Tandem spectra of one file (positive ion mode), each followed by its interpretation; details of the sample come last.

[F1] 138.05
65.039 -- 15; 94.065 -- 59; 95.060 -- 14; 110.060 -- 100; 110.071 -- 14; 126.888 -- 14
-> By mass alone: 65.039 C5H5+. Observed at 766 s.

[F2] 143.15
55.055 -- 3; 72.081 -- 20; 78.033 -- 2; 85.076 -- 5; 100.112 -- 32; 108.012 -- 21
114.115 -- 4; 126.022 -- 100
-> Unassigned. Observed at 768 s.

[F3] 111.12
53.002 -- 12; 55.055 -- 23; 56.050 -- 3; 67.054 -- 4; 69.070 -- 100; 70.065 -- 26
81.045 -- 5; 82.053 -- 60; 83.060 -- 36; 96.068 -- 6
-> Not annotated. Observed at 769 s.

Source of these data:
Sample origin: Homo sapiens
Mass spectrometer: Q Exactive
Preparation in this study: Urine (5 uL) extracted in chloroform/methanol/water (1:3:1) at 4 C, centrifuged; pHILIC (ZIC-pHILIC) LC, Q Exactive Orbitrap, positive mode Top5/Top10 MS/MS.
Material: urine
Method: pHILIC, Q Exactive, positive mode MS/MS
Clinical group: resistant hypertension patients
Extract: chloroform/methanol/water (1:3:1)
Smoking: ExSmoker
Data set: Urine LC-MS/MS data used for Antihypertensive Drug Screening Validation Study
